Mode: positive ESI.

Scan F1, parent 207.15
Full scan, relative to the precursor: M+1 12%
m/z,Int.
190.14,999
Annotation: Composition C12H19N2O+; not identified further. A better scan would help confirm this. RT = 16.6 min Collision energy 35.

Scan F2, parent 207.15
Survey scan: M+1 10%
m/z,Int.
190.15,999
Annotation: Composition C12H19N2O+; not identified further. A better scan would help confirm this. RT = 16.7 min Collision energy 35.

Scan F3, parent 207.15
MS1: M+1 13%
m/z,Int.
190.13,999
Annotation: Composition C12H19N2O+; not identified further. A better scan would help confirm this. RT = 16.7 min Collision energy 35.

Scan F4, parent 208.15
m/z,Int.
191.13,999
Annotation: Composition C12H19N2O+; not identified further. The selected precursor is its M+1 isotope peak. Confidence 0.90. RT = 16.7 min Collision energy 35.

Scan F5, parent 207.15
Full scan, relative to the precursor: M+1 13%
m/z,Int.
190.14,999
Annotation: Composition C12H19N2O+; not identified further. A better scan would help confirm this. RT = 16.7 min Collision energy 35.

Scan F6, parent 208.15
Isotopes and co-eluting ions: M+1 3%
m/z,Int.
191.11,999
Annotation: Best ion formula, uncertain: C12H19N2O+. The selected precursor is its M+1 isotope peak. RT = 16.7 min Collision energy 35.

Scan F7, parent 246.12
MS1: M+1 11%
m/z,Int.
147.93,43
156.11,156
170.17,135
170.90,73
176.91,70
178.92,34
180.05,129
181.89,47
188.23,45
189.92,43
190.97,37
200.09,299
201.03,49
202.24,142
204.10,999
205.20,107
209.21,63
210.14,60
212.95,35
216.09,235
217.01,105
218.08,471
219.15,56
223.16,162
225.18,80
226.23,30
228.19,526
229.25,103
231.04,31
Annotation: Best ion formula, uncertain: C13H16N3O2+. A better scan would help confirm this. RT = 16.4 min Collision energy 35.

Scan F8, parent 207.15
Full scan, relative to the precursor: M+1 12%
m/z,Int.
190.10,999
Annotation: Composition C12H19N2O+; not identified further. A better scan would help confirm this. RT = 16.6 min Collision energy 35.

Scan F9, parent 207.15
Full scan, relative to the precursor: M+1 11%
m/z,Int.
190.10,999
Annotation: Composition C12H19N2O+; not identified further. A better scan would help confirm this. RT = 16.8 min Collision energy 35.

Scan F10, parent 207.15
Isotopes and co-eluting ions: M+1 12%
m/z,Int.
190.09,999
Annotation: Composition C12H19N2O+; not identified further. A better scan would help confirm this. RT = 16.8 min Collision energy 35.

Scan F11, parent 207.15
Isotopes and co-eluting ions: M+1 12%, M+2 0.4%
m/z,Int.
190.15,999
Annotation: Composition C12H19N2O+; not identified further. A better scan would help confirm this. RT = 16.7 min Collision energy 35.

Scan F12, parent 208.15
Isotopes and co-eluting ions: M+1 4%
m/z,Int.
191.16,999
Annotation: Best ion formula, uncertain: C12H19N2O+. The selected precursor is its M+1 isotope peak. RT = 16.7 min Collision energy 35.

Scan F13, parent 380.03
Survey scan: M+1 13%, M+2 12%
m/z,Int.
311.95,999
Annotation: Reads as inorganic or metal-containing ion. A better scan would help confirm this. Confidence 0.78. RT = 16.2 min Collision energy 35.

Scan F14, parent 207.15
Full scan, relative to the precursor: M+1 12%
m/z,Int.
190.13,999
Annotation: Composition C12H19N2O+; not identified further. A better scan would help confirm this. RT = 16.6 min Collision energy 35.

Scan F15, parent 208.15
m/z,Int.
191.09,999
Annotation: Best ion formula, uncertain: C12H19N2O+. The selected precursor is its M+1 isotope peak. RT = 16.6 min Collision energy 35.

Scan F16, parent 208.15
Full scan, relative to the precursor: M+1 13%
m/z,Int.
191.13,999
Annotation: Best ion formula, uncertain: C12H19N2O+. The selected precursor is its M+1 isotope peak. RT = 16.8 min Collision energy 35.

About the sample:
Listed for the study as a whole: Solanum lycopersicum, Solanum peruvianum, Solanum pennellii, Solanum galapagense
MS platform: LTQ-FT (Thermo Fisher Scientific)
Sample metadata: organism: Solanum peruvianum; tissue: fruit; cultivar: LA3858
Study: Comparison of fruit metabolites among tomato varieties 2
